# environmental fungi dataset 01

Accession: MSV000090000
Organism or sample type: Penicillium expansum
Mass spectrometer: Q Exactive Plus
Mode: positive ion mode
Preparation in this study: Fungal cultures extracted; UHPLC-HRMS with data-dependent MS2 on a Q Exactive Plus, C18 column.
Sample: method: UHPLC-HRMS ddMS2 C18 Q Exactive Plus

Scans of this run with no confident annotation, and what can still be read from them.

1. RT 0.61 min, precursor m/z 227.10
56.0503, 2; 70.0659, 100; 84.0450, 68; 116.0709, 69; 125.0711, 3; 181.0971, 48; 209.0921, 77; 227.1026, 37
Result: Fragments with one fitting formula: 116.0709 C5H10NO2+, 84.0450 C4H6NO+. Possible markers: 84.0450 (glutamate or glutamine fragment).

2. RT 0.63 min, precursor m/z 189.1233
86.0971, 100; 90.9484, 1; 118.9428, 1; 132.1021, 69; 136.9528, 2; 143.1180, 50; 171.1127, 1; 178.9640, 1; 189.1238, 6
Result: Fragments with one fitting formula: 143.1180 C7H15N2O+, 132.1021 C6H14NO2+.

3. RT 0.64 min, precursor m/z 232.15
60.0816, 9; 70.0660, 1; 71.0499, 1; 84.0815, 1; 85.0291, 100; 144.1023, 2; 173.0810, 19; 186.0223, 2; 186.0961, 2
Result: No annotation.

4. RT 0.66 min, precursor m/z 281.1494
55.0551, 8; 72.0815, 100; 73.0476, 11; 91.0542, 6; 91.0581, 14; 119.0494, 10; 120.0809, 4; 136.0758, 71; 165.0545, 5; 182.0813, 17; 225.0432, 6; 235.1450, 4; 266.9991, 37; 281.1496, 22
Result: Fragments with one fitting formula: 136.0758 C8H10NO+, 91.0542 C7H7+. Possible markers: 136.0758 (tyrosine immonium).

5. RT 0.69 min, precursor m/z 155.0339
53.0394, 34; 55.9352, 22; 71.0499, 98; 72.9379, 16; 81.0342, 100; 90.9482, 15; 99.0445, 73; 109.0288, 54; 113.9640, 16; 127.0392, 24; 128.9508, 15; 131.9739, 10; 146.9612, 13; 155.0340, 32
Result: Fragments with one fitting formula: 127.0392 C6H7O3+, 109.0288 C6H5O2+, 99.0445 C5H7O2+.

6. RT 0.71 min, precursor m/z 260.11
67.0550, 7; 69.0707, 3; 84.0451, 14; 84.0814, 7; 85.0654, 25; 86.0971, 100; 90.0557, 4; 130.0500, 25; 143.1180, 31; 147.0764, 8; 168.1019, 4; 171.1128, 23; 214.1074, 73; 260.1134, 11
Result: Fragments with one fitting formula: 86.0971 C5H12N+, 85.0654 C5H9O+, 84.0814 C5H10N+. Possible markers: 86.0971 (leucine or isoleucine immonium).

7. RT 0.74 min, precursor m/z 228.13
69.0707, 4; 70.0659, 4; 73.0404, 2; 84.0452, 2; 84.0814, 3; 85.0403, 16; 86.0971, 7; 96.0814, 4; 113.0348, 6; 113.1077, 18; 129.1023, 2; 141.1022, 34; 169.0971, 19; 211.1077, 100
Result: Fragments with one fitting formula: 113.1077 C6H13N2+.

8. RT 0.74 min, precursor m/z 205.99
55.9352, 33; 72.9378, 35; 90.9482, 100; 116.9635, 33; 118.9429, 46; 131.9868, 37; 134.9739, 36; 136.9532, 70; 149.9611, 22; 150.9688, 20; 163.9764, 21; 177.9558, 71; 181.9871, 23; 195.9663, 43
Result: Likely inorganic or metal-containing ion. (p = 0.80)

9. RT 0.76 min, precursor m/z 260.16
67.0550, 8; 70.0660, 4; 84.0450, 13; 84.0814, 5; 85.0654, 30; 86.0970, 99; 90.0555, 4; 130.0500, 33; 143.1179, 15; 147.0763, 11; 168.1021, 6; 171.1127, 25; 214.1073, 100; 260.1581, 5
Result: Fragments with one fitting formula: 171.1127 C8H15N2O2+, 147.0763 C5H11N2O3+, 143.1179 C7H15N2O+, 130.0500 C5H8NO3+, 86.0970 C5H12N+, 85.0654 C5H9O+, 84.0814 C5H10N+, 84.0450 C4H6NO+. Possible markers: 86.0970 (leucine or isoleucine immonium).

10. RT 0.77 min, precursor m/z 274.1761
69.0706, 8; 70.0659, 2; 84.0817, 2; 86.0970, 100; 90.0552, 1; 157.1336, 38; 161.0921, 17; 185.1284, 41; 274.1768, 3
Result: Fragments with one fitting formula: 161.0921 C6H13N2O3+, 157.1336 C8H17N2O+, 86.0970 C5H12N+. Possible markers: 86.0970 (leucine or isoleucine immonium).

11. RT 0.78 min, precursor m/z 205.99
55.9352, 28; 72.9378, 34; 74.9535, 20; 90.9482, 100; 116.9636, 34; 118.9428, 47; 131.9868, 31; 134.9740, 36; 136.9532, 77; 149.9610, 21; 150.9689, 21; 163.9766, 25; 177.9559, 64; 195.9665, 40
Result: Likely inorganic or metal-containing ion. (p = 0.80)

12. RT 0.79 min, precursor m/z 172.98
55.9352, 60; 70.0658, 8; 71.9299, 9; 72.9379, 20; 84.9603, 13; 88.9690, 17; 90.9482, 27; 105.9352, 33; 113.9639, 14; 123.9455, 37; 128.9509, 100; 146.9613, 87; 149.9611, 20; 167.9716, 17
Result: Likely inorganic or metal-containing ion. (p = 0.80)

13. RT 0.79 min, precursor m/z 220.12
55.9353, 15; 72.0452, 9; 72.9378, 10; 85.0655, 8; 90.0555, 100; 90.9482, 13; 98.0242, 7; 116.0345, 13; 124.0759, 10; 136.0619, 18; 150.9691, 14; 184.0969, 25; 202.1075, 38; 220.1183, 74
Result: Fragments with one fitting formula: 136.0619 C5H6N5+, 116.0345 C4H6NO3+, 90.0555 C3H8NO2+. Possible markers: 136.0619 (protonated adenine).

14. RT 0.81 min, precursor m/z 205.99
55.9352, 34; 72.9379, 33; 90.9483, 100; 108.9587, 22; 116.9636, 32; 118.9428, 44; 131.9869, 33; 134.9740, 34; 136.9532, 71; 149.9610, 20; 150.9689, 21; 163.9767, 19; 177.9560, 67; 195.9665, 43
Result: Likely inorganic or metal-containing ion. (p = 0.80)

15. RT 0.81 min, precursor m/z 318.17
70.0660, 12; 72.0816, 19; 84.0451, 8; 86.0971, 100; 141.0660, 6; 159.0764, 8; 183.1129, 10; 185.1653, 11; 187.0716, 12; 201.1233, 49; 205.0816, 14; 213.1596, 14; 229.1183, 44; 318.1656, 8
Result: Fragments with one fitting formula: 141.0660 C6H9N2O2+, 86.0971 C5H12N+. Possible markers: 86.0971 (leucine or isoleucine immonium).

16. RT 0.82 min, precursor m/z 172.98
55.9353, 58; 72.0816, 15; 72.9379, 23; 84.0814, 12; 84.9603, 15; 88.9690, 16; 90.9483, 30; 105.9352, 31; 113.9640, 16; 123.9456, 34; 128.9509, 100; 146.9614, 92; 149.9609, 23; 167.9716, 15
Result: Likely inorganic or metal-containing ion. (p = 0.80)

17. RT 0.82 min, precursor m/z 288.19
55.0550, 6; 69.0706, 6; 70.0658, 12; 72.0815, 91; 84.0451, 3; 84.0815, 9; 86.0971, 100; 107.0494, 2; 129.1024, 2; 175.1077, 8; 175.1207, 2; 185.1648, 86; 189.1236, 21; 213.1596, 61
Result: Fragments with one fitting formula: 86.0971 C5H12N+. Possible markers: 86.0971 (leucine or isoleucine immonium).

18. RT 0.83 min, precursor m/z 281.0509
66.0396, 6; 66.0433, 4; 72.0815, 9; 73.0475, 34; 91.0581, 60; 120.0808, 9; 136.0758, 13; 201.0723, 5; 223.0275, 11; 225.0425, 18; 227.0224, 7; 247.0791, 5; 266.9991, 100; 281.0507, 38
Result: Likely siloxane background ion. (p = 0.95)

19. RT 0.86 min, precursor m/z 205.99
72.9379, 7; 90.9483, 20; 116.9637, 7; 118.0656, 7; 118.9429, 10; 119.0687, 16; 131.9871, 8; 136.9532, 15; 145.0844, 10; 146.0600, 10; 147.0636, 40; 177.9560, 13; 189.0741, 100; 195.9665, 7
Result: Likely inorganic or metal-containing ion. A better scan would help confirm this. (p = 0.78)

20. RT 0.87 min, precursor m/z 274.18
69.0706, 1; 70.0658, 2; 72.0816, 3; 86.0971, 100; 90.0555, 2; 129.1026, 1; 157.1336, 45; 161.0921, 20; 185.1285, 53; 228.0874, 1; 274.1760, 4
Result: Fragments with one fitting formula: 86.0971 C5H12N+. Possible markers: 86.0971 (leucine or isoleucine immonium).

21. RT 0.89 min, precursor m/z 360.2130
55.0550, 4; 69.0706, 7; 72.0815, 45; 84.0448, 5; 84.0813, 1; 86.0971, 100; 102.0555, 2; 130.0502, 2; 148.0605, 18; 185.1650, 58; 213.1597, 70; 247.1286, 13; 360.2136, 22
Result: Fragments with one fitting formula: 148.0605 C5H10NO4+, 86.0971 C5H12N+. Possible markers: 86.0971 (leucine or isoleucine immonium).

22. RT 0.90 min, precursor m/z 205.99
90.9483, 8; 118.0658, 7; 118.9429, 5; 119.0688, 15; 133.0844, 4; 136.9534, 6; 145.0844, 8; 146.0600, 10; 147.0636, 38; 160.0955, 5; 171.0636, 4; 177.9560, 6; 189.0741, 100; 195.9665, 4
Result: Likely inorganic or metal-containing ion. A better scan would help confirm this. (p = 0.78)

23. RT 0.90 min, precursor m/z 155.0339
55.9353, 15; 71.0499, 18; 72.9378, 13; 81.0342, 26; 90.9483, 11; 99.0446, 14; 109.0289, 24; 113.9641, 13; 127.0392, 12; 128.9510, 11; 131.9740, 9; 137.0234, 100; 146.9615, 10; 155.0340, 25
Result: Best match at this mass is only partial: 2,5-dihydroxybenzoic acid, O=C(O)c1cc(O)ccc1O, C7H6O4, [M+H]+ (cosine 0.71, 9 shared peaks). Fragments with one fitting formula: 127.0392 C6H7O3+, 109.0289 C6H5O2+, 99.0446 C5H7O2+.

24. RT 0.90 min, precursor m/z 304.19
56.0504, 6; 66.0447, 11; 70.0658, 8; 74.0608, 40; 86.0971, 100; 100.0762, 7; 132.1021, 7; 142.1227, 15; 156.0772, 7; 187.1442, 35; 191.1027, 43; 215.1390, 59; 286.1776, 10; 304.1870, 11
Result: Fragments with one fitting formula: 142.1227 C8H16NO+, 132.1021 C6H14NO2+, 100.0762 C5H10NO+, 86.0971 C5H12N+. Possible markers: 86.0971 (leucine or isoleucine immonium).

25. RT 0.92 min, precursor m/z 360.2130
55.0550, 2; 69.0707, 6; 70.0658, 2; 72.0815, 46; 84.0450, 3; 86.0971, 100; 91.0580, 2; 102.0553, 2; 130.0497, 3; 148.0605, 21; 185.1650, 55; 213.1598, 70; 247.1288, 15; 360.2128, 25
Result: Fragments with one fitting formula: 148.0605 C5H10NO4+, 86.0971 C5H12N+. Possible markers: 86.0971 (leucine or isoleucine immonium).

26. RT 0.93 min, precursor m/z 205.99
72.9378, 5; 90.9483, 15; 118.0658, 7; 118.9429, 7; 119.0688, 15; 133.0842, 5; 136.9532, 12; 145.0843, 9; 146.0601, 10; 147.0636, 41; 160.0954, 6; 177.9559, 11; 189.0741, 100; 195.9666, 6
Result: Likely inorganic or metal-containing ion. A better scan would help confirm this. (p = 0.78)

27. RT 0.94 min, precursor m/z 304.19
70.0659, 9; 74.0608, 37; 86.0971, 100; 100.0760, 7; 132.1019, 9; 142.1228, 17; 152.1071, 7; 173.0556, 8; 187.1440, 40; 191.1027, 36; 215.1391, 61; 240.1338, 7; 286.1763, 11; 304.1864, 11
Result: Fragments with one fitting formula: 152.1071 C9H14NO+, 142.1228 C8H16NO+, 132.1019 C6H14NO2+, 100.0760 C5H10NO+, 86.0971 C5H12N+. Possible markers: 86.0971 (leucine or isoleucine immonium).

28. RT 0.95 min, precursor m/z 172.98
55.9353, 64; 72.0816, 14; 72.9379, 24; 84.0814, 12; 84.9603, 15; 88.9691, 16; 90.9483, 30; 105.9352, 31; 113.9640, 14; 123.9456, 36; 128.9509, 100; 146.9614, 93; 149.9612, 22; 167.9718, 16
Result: Likely inorganic or metal-containing ion. (p = 0.80)

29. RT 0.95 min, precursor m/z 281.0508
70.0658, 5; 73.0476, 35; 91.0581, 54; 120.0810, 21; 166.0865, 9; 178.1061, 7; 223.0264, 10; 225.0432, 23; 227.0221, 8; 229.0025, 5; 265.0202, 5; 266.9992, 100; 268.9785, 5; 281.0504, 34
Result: Likely siloxane background ion. (p = 0.95)
